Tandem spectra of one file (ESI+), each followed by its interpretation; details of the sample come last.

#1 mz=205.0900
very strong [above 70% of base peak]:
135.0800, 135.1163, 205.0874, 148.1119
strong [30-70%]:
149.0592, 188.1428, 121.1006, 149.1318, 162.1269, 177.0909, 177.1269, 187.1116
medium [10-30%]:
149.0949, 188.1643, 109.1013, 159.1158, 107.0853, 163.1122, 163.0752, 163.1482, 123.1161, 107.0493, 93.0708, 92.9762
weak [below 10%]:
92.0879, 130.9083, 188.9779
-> By mass alone: 123.1161 C9H15+, 109.1013 C8H13+. RT = 2776 s

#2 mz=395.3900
very strong [above 70% of base peak]:
109.1009 [C8H13+], 123.1164 [C9H15+]
strong [30-70%]:
111.0802 [C7H11O+], 97.1010 [C7H13+], 111.1167 [C8H15+], 95.0854 [C7H11+], 149.1321 [C11H17+], 151.1476 [C11H19+], 137.1320 [C10H17+], 125.0957 [C8H13O+]
medium [10-30%]:
377.3781 [C26H49O+ loss of H2O], 125.1324 [C9H17+], 359.3676 [C26H47+ loss of 2 H2O], 107.0852 [C8H11+], 121.1009 [C9H13+], 135.1167 [C10H15+], 191.1792 [C14H23+], 267.2673 [C18H35O+], 167.1432 [C11H19O+], 165.1637 [C12H21+], 163.1480 [C12H19+], 97.0647 [C6H9O+]
weak [below 10%]:
177.1629 [C13H21+], 115.0747 [C6H11O2+], 319.3351 [C23H43+ loss of C3H8O2], 113.0957 [C7H13O+], 93.0700 [C7H9+], 233.2240, 270.3148, 127.1110 [C8H15O+], 126.0458, 304.6826, 360.6593, 296.7736, 269.2379, 100.1118
-> C26H51O2+; most likely C26H50O2 as [M+H]+. No structure assigned. RT = 2803 s

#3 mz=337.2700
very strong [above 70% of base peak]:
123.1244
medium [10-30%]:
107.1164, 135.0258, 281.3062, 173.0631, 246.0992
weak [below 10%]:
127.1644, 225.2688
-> Composition C21H37O3+; not identified further. This scan alone may not settle the call. Much of the strong signal is not assigned to this ion. RT = 2796 s

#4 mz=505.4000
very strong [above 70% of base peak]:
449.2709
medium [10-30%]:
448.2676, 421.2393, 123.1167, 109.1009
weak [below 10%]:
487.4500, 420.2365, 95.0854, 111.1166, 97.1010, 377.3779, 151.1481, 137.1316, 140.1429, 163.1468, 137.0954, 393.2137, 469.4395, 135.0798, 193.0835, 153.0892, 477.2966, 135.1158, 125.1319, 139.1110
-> By mass alone: 123.1167 C9H15+, 109.1009 C8H13+, 95.0854 C7H11+. RT = 2793 s

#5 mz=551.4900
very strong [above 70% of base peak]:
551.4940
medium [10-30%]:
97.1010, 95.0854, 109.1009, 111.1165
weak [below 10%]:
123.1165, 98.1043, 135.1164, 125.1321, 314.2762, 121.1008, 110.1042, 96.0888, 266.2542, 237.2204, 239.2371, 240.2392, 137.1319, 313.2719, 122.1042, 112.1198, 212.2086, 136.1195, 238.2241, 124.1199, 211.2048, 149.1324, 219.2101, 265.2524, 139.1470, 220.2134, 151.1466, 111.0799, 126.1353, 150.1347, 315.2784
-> By mass alone: 149.1324 C11H17+, 139.1470 C10H19+, 137.1319 C10H17+, 135.1164 C10H15+, 125.1321 C9H17+, 123.1165 C9H15+, 121.1008 C9H13+, 111.1165 C8H15+, 109.1009 C8H13+, 97.1010 C7H13+, 95.0854 C7H11+. RT = 2785 s

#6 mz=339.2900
very strong [above 70% of base peak]:
339.2892 [C21H39O3+ (precursor)]
medium [10-30%]:
95.0855 [C7H11+], 97.1011 [C7H13+]
weak [below 10%]:
109.1011 [C8H13+], 135.1167 [C10H15+], 121.1010 [C9H13+], 265.2525 [C18H33O+ loss of C3H6O2], 149.1323 [C11H17+], 111.1169 [C8H15+], 247.2418 [C18H31+ loss of C3H8O3], 123.1167 [C9H15+], 163.1477 [C12H19+], 107.0855 [C8H11+], 93.0698 [C7H9+], 111.0805 [C7H11O+], 97.0646 [C6H9O+], 139.1117 [C9H15O+], 153.1276 [C10H17O+], 177.1642 [C13H21+], 165.1630 [C12H21+], 125.0959 [C8H13O+], 151.1482 [C11H19+], 137.1320 [C10H17+], 125.1324 [C9H17+], 294.3181, 191.1797 [C14H23+], 113.0964 [C7H13O+], 322.3231, 181.1570 [C12H21O+], 167.1420 [C11H19O+], 205.1952 [C15H25+], 99.0801 [C6H11O+], 96.0886
-> C21H39O3+; most likely C21H40O4 as [M+H-H2O]+. No structure assigned. RT = 2763 s

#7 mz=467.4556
very strong [above 70% of base peak]:
467.4566 [C29H59N2O2+ (precursor)]
strong [30-70%]:
312.3254 [C20H42NO+]
medium [10-30%]:
156.1380 [C9H18NO+], 140.1066 [C8H14NO+], 123.1166 [C9H15+], 138.1274 [C9H16N+], 434.4344
weak [below 10%]:
141.1101, 378.3722 [C25H48NO+ loss of C4H11NO], 338.3412 [C22H44NO+], 100.0756 [C5H10NO+], 109.1012 [C8H13+], 151.1482 [C11H19+], 270.3156 [C18H40N+], 95.0854 [C7H11+], 169.1330, 220.1698, 97.1011, 448.4135, 449.4083, 140.1414, 112.0762, 173.1642
-> C29H59N2O2+; most likely C29H58N2O2 as [M+H]+. No structure assigned. RT = 2768 s.
Ranked candidates for C29H58N2O2 [M+H]+: CCCCCCCCCCCCCCCCCCCC(=O)NC1CC(C)(C)N(O)C(C)(C)C1 (in silico), p=0.20; none of these, p=0.80

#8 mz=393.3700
very strong [above 70% of base peak]:
375.3724
medium [10-30%]:
137.1320 [C10H17+], 183.1375 [C11H19O2+], 109.1010 [C8H13+], 123.1166 [C9H15+], 95.0854 [C7H11+], 141.0906 [C8H13O2+], 97.1010 [C7H13+], 151.1477 [C11H19+]
weak [below 10%]:
111.1167 [C8H15+], 165.1270 [C11H17O+], 113.0595 [C6H9O2+], 165.1633 [C12H21+], 179.1425 [C12H19O+], 179.1792 [C13H23+], 197.1531 [C12H21O2+], 207.1740 [C14H23O+], 249.2204 [C17H29O+], 221.1893 [C15H25O+], 155.1063 [C9H15O2+], 193.1579 [C13H21O+], 127.0751 [C7H11O2+], 291.2669 [C20H35O+], 137.0956 [C9H13O+], 235.2054 [C16H27O+], 225.1844 [C14H25O2+], 123.0803 [C8H11O+], 376.2587, 263.2354 [C18H31O+], 193.1942, 125.1319, 239.2001, 121.1007, 357.3502, 151.1111, 211.1685
-> Ion formula probably C26H49O2+. This scan alone may not settle the call. RT = 2740 s

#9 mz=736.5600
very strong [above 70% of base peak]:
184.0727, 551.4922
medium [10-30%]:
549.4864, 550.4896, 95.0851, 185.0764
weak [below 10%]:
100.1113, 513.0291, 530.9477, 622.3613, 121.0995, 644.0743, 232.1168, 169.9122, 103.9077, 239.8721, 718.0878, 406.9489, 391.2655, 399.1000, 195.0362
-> By mass alone: 100.1113 C6H14N+, 95.0851 C7H11+. RT = 2799 s

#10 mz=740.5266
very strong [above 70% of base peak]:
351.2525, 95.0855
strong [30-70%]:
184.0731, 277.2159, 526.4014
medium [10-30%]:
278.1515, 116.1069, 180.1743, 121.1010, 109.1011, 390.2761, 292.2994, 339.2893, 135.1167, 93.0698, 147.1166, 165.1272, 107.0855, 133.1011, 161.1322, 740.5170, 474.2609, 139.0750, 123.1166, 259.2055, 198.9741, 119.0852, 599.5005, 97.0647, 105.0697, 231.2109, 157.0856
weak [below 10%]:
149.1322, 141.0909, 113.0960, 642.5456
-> By mass alone: 161.1322 C12H17+, 149.1322 C11H17+, 147.1166 C11H15+, 135.1167 C10H15+, 133.1011 C10H13+, 123.1166 C9H15+, 121.1010 C9H13+, 119.0852 C9H11+, 109.1011 C8H13+, 107.0855 C8H11+, 105.0697 C8H9+, 95.0855 C7H11+, 93.0698 C7H9+. RT = 2733 s

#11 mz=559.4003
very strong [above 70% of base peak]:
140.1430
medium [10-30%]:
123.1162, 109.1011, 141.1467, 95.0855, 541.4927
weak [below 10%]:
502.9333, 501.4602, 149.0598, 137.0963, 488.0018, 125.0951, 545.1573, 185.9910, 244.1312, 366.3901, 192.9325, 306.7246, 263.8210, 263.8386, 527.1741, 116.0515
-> By mass alone: 140.1430 C9H18N+, 137.0963 C9H13O+, 123.1162 C9H15+, 109.1011 C8H13+, 95.0855 C7H11+. RT = 2764 s

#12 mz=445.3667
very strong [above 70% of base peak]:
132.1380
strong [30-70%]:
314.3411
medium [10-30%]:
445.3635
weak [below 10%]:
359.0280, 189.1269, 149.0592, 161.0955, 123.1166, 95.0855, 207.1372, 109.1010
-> Ion formula probably C27H50NaO3+. Another ion of the same compound would help confirm this. Much of the strong signal is not assigned to this ion. RT = 2744 s

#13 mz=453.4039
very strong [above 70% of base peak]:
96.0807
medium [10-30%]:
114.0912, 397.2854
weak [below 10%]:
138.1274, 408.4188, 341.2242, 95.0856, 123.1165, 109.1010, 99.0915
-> Tentative formulas, best first: C27H53N2O3+ 0.68. Top candidate: [M+H]+ of C27H52N2O3. Assuming C27H53N2O3+: assigned ions: 138.1274 C9H16N+, 114.0912 C6H12NO+, 96.0807 C6H10N+. RT = 2754 s

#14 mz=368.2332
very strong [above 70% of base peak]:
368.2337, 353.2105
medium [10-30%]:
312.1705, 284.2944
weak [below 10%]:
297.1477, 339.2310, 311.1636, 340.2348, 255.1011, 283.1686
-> Losses from the precursor: C4H8 to 312.1705. Tentative formulas, best first: C22H30N3O2+ 0.10. RT = 2799 s

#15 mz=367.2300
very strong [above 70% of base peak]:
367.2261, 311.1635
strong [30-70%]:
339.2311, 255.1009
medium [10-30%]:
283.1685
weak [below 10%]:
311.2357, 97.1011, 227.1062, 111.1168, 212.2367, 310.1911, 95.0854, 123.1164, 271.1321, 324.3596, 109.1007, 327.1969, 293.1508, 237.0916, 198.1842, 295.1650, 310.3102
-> By mass alone: 111.1168 C8H15+, 97.1011 C7H13+. RT = 2801 s

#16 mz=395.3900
very strong [above 70% of base peak]:
376.3756, 109.1009 [C8H13+]
strong [30-70%]:
97.1010 [C7H13+], 123.1165 [C9H15+]
medium [10-30%]:
95.0854 [C7H11+], 111.1166 [C8H15+], 149.1321 [C11H17+], 151.1477 [C11H19+], 377.3791, 121.1009 [C9H13+], 125.0957 [C8H13O+], 107.0852 [C8H11+], 137.1321 [C10H17+], 395.3888 [C26H51O2+ (precursor)], 111.0802 [C7H11O+]
weak [below 10%]:
135.1163 [C10H15+], 125.1321 [C9H17+], 191.1790 [C14H23+], 163.1475 [C12H19+], 115.0751 [C6H11O2+], 97.0646 [C6H9O+], 139.1112 [C9H15O+], 339.2431, 165.1638, 93.0694, 127.1114, 99.0801, 270.3145, 167.1423, 319.3359, 125.0596, 177.1643, 193.1948, 113.0955
-> C26H51O2+; most likely C26H50O2 as [M+H]+. No structure assigned. RT = 2741 s

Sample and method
Species: Homo sapiens
Instrument: LTQ Orbitrap Velos
Preparation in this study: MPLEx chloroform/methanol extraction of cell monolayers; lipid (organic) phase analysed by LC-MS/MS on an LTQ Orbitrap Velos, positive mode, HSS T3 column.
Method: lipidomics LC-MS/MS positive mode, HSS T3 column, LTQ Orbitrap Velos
Material: primary human airway epithelial cells
Time: 0 h
Treatment: mock infection
Study: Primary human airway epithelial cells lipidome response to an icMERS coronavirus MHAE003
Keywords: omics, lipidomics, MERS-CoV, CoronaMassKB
